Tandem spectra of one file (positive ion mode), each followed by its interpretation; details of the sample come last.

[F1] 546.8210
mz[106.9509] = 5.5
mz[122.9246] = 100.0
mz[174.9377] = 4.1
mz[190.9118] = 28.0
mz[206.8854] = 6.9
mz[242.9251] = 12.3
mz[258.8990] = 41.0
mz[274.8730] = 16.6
Reads as inorganic or metal-containing ion. (p = 0.80). Elutes at 1.8 min.

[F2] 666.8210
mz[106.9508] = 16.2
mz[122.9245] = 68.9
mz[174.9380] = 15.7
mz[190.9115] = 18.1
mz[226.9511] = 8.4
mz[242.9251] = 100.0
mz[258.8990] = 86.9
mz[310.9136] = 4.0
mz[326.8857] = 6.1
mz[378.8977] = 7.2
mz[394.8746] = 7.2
Reads as inorganic or metal-containing ion. (p = 0.80). Elutes at 1.8 min.

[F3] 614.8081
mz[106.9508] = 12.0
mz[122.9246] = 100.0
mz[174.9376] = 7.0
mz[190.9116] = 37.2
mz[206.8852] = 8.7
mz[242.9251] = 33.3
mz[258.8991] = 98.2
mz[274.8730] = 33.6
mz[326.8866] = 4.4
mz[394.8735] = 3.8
Reads as inorganic or metal-containing ion. (p = 0.80). Elutes at 1.8 min.

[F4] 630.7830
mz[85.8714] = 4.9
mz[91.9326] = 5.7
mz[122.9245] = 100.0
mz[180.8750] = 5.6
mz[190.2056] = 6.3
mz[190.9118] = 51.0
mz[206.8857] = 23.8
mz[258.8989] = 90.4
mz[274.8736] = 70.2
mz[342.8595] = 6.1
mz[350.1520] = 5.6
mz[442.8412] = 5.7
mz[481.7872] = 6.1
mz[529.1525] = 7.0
Reads as inorganic or metal-containing ion. (p = 0.80). Elutes at 1.8 min.

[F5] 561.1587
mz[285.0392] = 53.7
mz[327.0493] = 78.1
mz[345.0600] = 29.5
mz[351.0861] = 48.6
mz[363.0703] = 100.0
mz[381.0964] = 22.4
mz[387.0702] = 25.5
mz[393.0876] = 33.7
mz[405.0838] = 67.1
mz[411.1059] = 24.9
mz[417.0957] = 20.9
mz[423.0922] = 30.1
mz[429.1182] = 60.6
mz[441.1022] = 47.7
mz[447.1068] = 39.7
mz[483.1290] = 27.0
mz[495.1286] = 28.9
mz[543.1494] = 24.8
Likely formula C27H28O13 ([M+H]+, ion C27H29O13+). (p = 0.77). Elutes at 3.7 min.
Annotated peaks: 285.0392: C15H9O6+ | 327.0493: C17H11O7+ | 345.0600: C17H13O8+ | 351.0861: C20H15O6+ | 363.0703: C17H15O9+ | 381.0964: C21H17O7+ | 387.0702: C19H15O9+ | 423.0922: C19H19O11+ | 429.1182: C22H21O9+ | 441.1022: C19H21O12+ | 447.1068: C25H19O8+ | 483.1290: C25H23O10+ (C2H6O3 lost) | 495.1286: C26H23O10+ (CH6O3 lost) | 543.1494: C27H27O12+ (H2O lost)

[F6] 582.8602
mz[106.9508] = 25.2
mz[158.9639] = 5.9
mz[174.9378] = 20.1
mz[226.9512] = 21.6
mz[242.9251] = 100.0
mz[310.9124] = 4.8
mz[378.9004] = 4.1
Reads as inorganic or metal-containing ion. (p = 0.80). Elutes at 1.8 min.

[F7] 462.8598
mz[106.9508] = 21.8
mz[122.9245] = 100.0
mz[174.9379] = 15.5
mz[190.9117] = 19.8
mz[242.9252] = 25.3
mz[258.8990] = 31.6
Reads as inorganic or metal-containing ion. (p = 0.80). Elutes at 1.8 min.

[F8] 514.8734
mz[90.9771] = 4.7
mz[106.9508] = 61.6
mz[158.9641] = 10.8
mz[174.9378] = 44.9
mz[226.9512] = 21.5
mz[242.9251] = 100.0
Reads as inorganic or metal-containing ion. (p = 0.80). Elutes at 1.8 min.

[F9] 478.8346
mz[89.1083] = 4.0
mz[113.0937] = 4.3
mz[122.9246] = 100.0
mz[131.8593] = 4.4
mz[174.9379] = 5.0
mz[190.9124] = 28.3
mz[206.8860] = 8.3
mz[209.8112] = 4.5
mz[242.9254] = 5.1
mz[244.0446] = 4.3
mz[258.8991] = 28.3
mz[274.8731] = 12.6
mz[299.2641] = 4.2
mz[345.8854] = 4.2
Reads as inorganic or metal-containing ion. (p = 0.80). Elutes at 1.8 min.

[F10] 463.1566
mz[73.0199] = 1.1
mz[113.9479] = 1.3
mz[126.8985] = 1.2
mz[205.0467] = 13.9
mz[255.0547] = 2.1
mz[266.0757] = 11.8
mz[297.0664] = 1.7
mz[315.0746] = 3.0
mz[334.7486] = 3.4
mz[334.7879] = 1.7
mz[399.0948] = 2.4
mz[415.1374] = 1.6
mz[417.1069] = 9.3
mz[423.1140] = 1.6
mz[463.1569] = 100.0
Tentatively COc1cc(C(O)C(CO)Oc2c(OC)cc(C(O)C(O)CO)cc2OC)ccc1O (C21H28O10, [M+Na]+). A better scan would help confirm this. (p = 0.55). Elutes at 3.0 min.
Annotated peaks: 205.0467: C9H10NaO4+ | 266.0757: C11H15NaO6+• | 415.1374: C20H24NaO8+ (CH4O2 lost) | 463.1569: C21H28NaO10+ precursor
Chance of each structure for C21H28O10 [M+Na]+: 0.55 COc1cc(C(O)C(CO)Oc2c(OC)cc(C(O)C(O)CO)cc2OC)ccc1O | 0.45 something else

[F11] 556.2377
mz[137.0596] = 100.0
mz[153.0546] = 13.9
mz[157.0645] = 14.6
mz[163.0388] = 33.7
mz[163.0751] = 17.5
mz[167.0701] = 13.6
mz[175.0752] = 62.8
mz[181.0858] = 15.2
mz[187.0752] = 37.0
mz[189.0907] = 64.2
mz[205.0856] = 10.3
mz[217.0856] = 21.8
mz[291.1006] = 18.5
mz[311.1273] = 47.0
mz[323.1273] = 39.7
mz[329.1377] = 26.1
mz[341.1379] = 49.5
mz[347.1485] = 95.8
[M+NH4]+ of C26H34O12; a weak lead is olivil 4-O-glucopyranoside, COc1cc(CC2(O)COC(c3ccc(OC4OC(CO)C(O)C(O)C4O)c(OC)c3)C2CO)ccc1O or something close to it. (p = 0.51). Elutes at 3.9 min.
Annotated peaks: 137.0596: C8H9O2+ | 153.0546: C8H9O3+ | 157.0645: C11H9O+ | 163.0388: C9H7O3+ | 163.0751: C10H11O2+ | 167.0701: C9H11O3+ | 175.0752: C11H11O2+ | 181.0858: C10H13O3+ | 187.0752: C12H11O2+ | 189.0907: C12H13O2+ | 205.0856: C12H13O3+ | 217.0856: C13H13O3+ | 329.1377: C19H21O5+ | 347.1485: C19H23O6+

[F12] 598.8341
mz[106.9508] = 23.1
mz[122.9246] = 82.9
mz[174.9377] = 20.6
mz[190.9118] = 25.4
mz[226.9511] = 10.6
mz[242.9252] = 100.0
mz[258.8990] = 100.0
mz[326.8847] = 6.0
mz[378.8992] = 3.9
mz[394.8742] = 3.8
Reads as inorganic or metal-containing ion. (p = 0.80). Elutes at 1.8 min.

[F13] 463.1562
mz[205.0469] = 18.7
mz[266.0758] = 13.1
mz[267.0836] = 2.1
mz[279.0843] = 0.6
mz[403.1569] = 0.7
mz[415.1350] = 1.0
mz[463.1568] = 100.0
Tentatively COc1cc(C(O)C(CO)Oc2c(OC)cc(C(O)C(O)CO)cc2OC)ccc1O (C21H28O10, [M+Na]+). (p = 0.61). Elutes at 3.6 min.
Annotated peaks: 205.0469: C9H10NaO4+ | 266.0758: C11H15NaO6+• | 267.0836: C11H16NaO6+ | 463.1568: C21H28NaO10+ precursor
Chance of each structure for C21H28O10 [M+Na]+: 0.61 COc1cc(C(O)C(CO)Oc2c(OC)cc(C(O)C(O)CO)cc2OC)ccc1O | 0.39 something else

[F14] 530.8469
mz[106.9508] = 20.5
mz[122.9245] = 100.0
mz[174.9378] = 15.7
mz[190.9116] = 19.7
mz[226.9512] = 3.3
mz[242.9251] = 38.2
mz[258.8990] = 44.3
Reads as inorganic or metal-containing ion. (p = 0.80). Elutes at 1.8 min.

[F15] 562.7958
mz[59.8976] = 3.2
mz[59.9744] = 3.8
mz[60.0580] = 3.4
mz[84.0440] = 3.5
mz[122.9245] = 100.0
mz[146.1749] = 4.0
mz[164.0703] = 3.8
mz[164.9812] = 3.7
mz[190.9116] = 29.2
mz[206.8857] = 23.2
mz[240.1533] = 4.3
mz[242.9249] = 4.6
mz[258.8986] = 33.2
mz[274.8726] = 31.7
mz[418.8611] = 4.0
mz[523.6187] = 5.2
Reads as inorganic or metal-containing ion. (p = 0.80). Elutes at 1.8 min.

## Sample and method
Organism: Viburnum dentatum
Acquired on: Orbitrap Fusion
Run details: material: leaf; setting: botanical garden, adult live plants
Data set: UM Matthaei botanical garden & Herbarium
Tags: Plant peptides
